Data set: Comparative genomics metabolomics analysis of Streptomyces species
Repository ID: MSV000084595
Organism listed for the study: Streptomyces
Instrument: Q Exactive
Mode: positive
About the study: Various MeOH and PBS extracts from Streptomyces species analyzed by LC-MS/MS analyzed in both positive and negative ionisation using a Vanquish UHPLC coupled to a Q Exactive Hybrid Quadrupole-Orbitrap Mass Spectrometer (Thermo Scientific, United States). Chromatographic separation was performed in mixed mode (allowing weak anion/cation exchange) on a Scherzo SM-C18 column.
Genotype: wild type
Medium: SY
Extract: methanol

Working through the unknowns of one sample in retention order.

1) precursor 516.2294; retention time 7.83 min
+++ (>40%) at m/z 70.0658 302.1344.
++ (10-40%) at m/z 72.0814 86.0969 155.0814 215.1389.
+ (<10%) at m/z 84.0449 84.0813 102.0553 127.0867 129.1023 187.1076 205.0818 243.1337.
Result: By mass alone: 155.0814 C7H11N2O2+, 127.0867 C6H11N2O+, 86.0969 C5H12N+, 84.0813 C5H10N+, 84.0449 C4H6NO+. No confident formula. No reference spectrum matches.

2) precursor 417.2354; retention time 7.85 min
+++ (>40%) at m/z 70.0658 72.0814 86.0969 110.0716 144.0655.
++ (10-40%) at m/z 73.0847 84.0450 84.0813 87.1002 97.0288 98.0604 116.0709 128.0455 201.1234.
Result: By mass alone: 144.0655 C6H10NO3+, 116.0709 C5H10NO2+, 110.0716 C5H8N3+, 98.0604 C5H8NO+, 97.0288 C5H5O2+, 86.0969 C5H12N+, 84.0813 C5H10N+, 84.0450 C4H6NO+. No confident formula. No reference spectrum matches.

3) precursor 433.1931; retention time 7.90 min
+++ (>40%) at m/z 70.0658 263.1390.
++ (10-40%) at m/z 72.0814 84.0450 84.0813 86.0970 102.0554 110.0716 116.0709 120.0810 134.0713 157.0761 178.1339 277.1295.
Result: By mass alone: 157.0761 C10H9N2+, 134.0713 C7H8N3+, 120.0810 C8H10N+, 116.0709 C5H10NO2+, 110.0716 C5H8N3+, 102.0554 C4H8NO2+, 86.0970 C5H12N+, 84.0813 C5H10N+, 84.0450 C4H6NO+. No confident formula. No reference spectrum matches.
